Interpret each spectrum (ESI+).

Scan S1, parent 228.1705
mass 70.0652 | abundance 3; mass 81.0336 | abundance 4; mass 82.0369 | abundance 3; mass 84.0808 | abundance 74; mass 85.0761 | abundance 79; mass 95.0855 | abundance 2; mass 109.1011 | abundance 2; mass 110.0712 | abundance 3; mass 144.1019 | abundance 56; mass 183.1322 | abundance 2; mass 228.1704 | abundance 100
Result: Peaks explained: 144.1019 C7H14NO2+, 85.0761 C4H9N2+, 84.0808 C5H10N+, 81.0336 C5H5O+. Best ion formula, uncertain: C11H22N3O2+. Confidence 0.78. Energy setting: 30.

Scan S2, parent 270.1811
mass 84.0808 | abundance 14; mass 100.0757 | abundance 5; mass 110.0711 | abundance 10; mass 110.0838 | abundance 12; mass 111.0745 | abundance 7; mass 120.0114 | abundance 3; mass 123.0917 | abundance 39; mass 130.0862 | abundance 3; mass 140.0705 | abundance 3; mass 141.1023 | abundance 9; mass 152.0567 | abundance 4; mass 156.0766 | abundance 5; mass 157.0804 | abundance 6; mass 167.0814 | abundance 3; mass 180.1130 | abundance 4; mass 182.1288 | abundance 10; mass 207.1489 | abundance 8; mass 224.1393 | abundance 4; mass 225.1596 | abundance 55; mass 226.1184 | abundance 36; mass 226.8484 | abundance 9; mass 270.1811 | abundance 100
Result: Neutral losses: CH3NO to 225.1596. Best ion formula, uncertain: C13H24N3O3+. Another ion of the same compound would help confirm this. Confidence 0.86. Energy setting: 30.

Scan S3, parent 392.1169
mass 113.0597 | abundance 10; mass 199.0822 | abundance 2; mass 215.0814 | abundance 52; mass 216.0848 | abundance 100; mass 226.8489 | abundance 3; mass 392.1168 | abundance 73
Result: Neutral losses: C6H8O6 to 216.0848. Best ion formula, uncertain: C18H19N2O8+. The selected precursor is its M+1 isotope peak. Energy setting: 30.

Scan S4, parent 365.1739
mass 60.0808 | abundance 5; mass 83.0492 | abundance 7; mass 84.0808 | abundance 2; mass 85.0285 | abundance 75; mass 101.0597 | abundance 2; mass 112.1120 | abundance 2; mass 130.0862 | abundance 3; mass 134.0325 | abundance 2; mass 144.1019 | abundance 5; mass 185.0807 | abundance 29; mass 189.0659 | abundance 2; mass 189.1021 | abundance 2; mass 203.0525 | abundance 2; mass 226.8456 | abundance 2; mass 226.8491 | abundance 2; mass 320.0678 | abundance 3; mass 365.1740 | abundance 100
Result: Fragment formulas: 185.0807 C9H13O4+, 85.0285 C4H5O2+. C15H29N2O6S+; most likely C15H28N2O6S as [M+H]+. No structure assigned. Confidence 0.71. Energy setting: 30.
Structure candidates for C15H28N2O6S [M+H]+, most likely first: CC(SCC(N)C(=O)O)C(C)C(=O)OC(CC(=O)[O-])C[N+](C)(C)C (in silico), p=12% | none of these, p=88%

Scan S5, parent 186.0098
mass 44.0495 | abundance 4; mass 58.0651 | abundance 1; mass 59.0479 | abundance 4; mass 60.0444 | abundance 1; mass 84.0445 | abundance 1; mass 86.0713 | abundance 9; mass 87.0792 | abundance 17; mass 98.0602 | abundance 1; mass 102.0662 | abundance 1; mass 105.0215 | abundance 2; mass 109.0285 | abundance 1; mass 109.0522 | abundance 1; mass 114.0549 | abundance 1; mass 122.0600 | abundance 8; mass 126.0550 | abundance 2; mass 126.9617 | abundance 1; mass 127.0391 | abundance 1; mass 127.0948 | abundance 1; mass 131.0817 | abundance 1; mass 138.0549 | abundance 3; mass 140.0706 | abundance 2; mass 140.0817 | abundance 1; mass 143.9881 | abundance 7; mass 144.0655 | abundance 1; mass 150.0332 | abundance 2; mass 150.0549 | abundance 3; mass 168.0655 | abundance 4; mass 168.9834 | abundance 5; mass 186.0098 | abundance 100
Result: Neutral losses: NH3 to 168.9834, HCl to 150.0332. Small ions: 109.0285 C6H5O2+. Formula: undetermined. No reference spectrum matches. Energy setting: 30.

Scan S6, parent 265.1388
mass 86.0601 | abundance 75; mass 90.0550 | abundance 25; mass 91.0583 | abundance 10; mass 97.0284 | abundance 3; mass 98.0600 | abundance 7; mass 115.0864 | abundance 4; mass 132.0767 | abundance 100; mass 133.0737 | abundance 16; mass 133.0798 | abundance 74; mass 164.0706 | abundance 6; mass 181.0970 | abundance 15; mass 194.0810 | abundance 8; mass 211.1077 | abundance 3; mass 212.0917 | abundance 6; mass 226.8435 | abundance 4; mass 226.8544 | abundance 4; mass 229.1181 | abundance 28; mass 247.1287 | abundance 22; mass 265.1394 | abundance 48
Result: Neutral losses: H2O to 247.1287, 2 H2O to 229.1181. Best ion formula, uncertain: C10H21N2O6+. Another ion of the same compound would help confirm this. Confidence 0.71. Energy setting: 30.

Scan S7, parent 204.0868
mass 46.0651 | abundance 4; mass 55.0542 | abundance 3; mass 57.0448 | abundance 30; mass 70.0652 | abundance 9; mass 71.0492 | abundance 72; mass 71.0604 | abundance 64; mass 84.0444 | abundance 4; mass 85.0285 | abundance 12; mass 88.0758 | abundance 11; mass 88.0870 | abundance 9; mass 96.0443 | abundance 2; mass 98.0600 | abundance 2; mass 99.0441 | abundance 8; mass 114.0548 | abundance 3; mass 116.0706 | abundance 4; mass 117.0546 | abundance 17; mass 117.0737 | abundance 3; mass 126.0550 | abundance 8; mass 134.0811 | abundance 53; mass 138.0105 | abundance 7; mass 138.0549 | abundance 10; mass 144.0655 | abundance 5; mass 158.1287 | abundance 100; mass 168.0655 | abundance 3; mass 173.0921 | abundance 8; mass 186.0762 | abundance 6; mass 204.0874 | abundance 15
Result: Best ion formula, uncertain: C8H14NO5+. Another ion of the same compound would help confirm this. Energy setting: 30.

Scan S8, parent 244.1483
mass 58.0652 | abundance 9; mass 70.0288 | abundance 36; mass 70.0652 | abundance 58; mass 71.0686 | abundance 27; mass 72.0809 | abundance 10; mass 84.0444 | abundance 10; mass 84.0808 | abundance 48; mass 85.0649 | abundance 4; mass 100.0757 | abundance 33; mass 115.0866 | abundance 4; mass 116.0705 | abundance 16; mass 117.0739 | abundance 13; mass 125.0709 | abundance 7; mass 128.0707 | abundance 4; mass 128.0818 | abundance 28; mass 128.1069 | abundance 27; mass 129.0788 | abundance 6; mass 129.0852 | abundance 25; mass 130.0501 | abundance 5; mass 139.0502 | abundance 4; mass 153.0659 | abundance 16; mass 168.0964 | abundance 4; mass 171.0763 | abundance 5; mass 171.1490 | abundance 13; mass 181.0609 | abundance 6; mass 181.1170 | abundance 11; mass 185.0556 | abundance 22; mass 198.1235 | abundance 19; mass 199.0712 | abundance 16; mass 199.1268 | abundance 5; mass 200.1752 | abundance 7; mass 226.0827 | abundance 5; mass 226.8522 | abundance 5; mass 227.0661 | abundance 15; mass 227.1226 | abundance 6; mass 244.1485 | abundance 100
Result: Best ion formula, uncertain: C10H19N4O3+. The selected precursor is its M+1 isotope peak. Confidence 0.81. Energy setting: 30.

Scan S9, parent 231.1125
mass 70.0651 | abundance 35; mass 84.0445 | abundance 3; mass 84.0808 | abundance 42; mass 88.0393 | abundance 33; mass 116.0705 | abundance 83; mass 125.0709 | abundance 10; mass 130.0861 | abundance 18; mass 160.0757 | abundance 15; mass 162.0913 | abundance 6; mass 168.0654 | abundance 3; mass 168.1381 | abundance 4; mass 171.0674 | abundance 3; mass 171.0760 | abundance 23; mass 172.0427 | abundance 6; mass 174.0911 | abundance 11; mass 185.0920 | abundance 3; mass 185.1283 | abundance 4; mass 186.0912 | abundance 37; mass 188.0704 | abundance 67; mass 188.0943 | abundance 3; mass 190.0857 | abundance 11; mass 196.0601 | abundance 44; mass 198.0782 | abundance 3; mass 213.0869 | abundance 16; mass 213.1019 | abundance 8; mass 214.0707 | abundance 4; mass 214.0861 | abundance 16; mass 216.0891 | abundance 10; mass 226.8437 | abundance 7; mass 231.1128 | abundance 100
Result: Neutral losses: NH3 to 214.0861, CH3NO to 186.0912. Fragment formulas: 188.0704 C11H10NO2+, 116.0705 C5H10NO2+, 84.0808 C5H10N+. C13H15N2O2+; most likely C13H14N2O2 as [M+H]+. No structure assigned. Confidence 0.72. Energy setting: 30.

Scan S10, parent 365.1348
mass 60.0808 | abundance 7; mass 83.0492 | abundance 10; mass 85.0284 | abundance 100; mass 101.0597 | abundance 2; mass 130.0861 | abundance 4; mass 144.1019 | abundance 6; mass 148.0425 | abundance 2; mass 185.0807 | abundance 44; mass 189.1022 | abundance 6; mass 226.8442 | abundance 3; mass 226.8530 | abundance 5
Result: Small ions: 144.1019 C7H14NO2+, 85.0284 C4H5O2+, 83.0492 C5H7O+, 60.0808 C3H10N+. Candidate ion formulas, none certain: C17H21N2O7+, score 0.20. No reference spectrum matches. Energy setting: 30.

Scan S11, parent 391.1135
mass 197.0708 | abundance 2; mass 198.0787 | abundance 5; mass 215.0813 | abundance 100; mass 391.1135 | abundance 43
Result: Neutral losses: C6H8O6 to 215.0813. C18H19N2O8+; most likely C18H18N2O8 as [M+H]+. No structure assigned. Confidence 0.84. Energy setting: 30.

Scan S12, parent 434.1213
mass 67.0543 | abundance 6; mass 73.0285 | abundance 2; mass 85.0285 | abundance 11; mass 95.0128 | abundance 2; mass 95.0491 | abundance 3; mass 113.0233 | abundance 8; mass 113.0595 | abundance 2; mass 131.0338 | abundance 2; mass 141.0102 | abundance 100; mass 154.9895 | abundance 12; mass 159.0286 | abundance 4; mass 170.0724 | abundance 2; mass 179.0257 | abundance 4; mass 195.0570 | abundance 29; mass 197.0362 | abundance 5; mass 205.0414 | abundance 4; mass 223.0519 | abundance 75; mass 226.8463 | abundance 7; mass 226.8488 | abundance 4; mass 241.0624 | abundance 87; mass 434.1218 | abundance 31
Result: Small ions: 113.0233 C5H5O3+, 85.0285 C4H5O2+, 67.0543 C5H7+. Formula: undetermined. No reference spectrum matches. Energy setting: 30.

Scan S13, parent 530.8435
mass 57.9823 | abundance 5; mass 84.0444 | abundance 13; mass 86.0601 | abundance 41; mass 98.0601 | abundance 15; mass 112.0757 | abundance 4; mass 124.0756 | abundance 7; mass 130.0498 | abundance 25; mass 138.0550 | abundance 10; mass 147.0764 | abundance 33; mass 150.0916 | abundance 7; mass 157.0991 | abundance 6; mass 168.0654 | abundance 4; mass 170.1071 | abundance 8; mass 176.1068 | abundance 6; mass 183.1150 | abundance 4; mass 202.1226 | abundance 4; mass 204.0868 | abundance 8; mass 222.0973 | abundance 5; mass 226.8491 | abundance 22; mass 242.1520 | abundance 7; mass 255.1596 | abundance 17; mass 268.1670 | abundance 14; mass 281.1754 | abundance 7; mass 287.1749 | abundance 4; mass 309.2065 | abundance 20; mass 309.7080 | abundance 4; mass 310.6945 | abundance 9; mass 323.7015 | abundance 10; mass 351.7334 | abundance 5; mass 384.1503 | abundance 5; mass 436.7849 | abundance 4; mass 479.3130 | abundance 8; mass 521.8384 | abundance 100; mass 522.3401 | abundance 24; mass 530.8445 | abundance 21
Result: Small ions: 150.0916 C9H12NO+, 147.0764 C5H11N2O3+, 138.0550 C7H8NO2+, 130.0498 C5H8NO3+, 124.0756 C7H10NO+, 98.0601 C5H8NO+, 86.0601 C4H8NO+, 84.0444 C4H6NO+. Formula: undetermined. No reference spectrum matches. Energy setting: 30.

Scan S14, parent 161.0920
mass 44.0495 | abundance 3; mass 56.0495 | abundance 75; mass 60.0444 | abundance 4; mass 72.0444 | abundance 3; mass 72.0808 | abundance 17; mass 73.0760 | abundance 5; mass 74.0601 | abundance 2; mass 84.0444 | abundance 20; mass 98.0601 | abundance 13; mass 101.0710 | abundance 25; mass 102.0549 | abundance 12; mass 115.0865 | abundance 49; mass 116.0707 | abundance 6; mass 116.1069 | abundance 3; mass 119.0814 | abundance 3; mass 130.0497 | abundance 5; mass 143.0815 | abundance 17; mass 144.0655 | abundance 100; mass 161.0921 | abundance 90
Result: Neutral losses: NH3 to 144.0655, H2O to 143.0815, CH2O2 to 115.0865, C2H4O2 to 101.0710. Main product ions: 144.0655 C6H10NO3+, 143.0815 C6H11N2O2+, 115.0865 C5H11N2O+, 101.0710 C4H9N2O+, 84.0444 C4H6NO+, 56.0495 C3H6N+. [M+H]+ of C6H12N2O3; best candidate, uncertain: 4-Acetamido-2-aminobutanoic acid, CC(=O)NCCC(N)C(=O)O. Class: Carboxylic acids and derivatives. Confidence 0.64. Energy setting: 30.
Structure candidates for C6H12N2O3 [M+H]+, most likely first: 4-Acetamido-2-aminobutanoic acid, CC(=O)NCCC(N)C(=O)O, p=64% | 2-acetamido-4-aminobutanoic acid, CC(=O)NC(CCN)C(=O)O, p=8% | none of these, p=28%

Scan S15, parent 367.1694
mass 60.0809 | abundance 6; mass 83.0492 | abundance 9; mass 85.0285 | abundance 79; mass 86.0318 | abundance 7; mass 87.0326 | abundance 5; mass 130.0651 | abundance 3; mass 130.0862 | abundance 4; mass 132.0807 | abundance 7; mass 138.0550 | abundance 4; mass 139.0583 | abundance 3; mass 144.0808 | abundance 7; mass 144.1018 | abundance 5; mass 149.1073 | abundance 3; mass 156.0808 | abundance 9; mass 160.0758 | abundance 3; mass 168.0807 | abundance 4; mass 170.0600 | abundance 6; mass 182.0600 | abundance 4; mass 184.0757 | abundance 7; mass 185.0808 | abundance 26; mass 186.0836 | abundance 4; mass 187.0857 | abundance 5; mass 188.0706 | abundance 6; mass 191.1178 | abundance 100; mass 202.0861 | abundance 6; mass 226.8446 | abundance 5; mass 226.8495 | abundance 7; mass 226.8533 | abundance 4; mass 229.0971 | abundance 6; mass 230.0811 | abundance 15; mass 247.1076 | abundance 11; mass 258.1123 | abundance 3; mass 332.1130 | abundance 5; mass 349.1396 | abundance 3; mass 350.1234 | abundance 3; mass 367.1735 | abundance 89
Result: Small ions: 156.0808 C11H10N+, 144.0808 C10H10N+, 132.0807 C9H10N+, 85.0285 C4H5O2+, 83.0492 C5H7O+, 60.0809 C3H10N+. Formula: undetermined. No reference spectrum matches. Energy setting: 30.

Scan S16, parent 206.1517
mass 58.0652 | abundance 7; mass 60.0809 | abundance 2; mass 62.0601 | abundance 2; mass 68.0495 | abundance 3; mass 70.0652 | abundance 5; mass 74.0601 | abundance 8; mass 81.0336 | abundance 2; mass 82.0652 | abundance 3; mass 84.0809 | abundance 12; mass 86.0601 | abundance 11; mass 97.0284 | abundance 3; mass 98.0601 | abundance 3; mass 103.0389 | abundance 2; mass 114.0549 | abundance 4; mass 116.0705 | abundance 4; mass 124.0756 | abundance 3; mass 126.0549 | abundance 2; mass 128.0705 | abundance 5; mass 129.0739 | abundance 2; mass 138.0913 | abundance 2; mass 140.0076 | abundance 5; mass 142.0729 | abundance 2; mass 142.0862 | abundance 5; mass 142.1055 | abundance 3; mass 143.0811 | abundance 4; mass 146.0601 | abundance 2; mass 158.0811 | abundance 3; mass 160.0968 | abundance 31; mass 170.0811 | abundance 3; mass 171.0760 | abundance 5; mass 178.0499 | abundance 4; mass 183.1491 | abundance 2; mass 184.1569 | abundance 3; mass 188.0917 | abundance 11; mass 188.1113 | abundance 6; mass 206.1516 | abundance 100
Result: Small ions: 160.0968 C7H14NO3+, 116.0705 C5H10NO2+, 98.0601 C5H8NO+, 86.0601 C4H8NO+, 84.0809 C5H10N+, 74.0601 C3H8NO+, 70.0652 C4H8N+, 58.0652 C3H8N+. Formula: undetermined. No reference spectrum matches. Energy setting: 30.
